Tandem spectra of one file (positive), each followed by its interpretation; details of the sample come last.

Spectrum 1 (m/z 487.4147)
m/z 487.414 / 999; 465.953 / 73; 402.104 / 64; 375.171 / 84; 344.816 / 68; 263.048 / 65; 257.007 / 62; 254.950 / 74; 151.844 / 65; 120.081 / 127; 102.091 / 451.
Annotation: Low-mass fragments fit 120.081 C8H10N+, 102.091 C5H12NO+. Possible markers: 120.081 (phenylalanine immonium). No formula scored well. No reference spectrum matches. Observed at 8.3 min.

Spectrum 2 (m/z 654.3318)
m/z 637.303 / 428; 629.178 / 63; 621.614 / 68; 581.244 / 999 <C29H43O8P2+>; 525.180 / 481 <C25H35O8P2+>; 469.117 / 116 <C21H27O8P2+>; 422.990 / 62; 393.086 / 366 <C15H23O8P2+>; 337.024 / 862 <C11H15O8P2+>; 239.047 / 133 <C11H12O4P+>; 227.045 / 72; 221.860 / 63; 153.120 / 60; 147.117 / 384 <C11H15+>; 83.049 / 203 <C5H7O+>; 57.070 / 420 <C4H9+>.
Annotation: Tentatively CC(C)(C)c1ccc(OP2(=O)OCC3(CO2)COP(=O)(Oc2ccc(C(C)(C)C)cc2C(C)(C)C)OC3)c(C(C)(C)C)c1 (C33H50O8P2, [M+NH4]+). Class: Organic phosphoric acids and derivatives. (p = 0.64). Observed at 8.1 min.
Candidates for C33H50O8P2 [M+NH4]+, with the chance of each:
CC(C)(C)c1ccc(OP2(=O)OCC3(CO2)COP(=O)(Oc2ccc(C(C)(C)C)cc2C(C)(C)C)OC3)c(C(C)(C)C)c1: 64%
other: 36%

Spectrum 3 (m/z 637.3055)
m/z 637.304 / 176 <C33H51O8P2+ (precursor)>; 581.243 / 825 <C29H43O8P2+>; 525.180 / 554 <C25H35O8P2+>; 469.119 / 198 <C21H27O8P2+>; 413.055 / 38; 393.086 / 429 <C15H23O8P2+>; 337.024 / 999 <C11H15O8P2+>; 295.110 / 59 <C15H20O4P+>; 239.047 / 153 <C11H12O4P+>; 227.047 / 62 <C10H12O4P+>; 175.015 / 55 <C6H8O4P+>; 169.077 / 32; 163.016 / 56 <C5H8O4P+>; 161.133 / 60 <C12H17+>; 159.081 / 63 <C11H11O+>; 151.016 / 43 <C4H8O4P+>; 147.117 / 619 <C11H15+>; 141.071 / 71 <C11H9+>; 133.101 / 45 <C10H13+>; 91.054 / 78 <C7H7+>; 83.049 / 396 <C5H7O+>; 57.070 / 683 <C4H9+>.
Annotation: Best ion formula, uncertain: C33H51O8P2+. (p = 0.66). Observed at 8.1 min.
Candidates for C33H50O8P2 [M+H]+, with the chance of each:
CC(C)(C)c1ccc(OP2(=O)OCC3(CO2)COP(=O)(Oc2ccc(C(C)(C)C)cc2C(C)(C)C)OC3)c(C(C)(C)C)c1: 49%
other: 51%

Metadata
Source given for the study: environmental samples
Acquired on: Q Exactive
Study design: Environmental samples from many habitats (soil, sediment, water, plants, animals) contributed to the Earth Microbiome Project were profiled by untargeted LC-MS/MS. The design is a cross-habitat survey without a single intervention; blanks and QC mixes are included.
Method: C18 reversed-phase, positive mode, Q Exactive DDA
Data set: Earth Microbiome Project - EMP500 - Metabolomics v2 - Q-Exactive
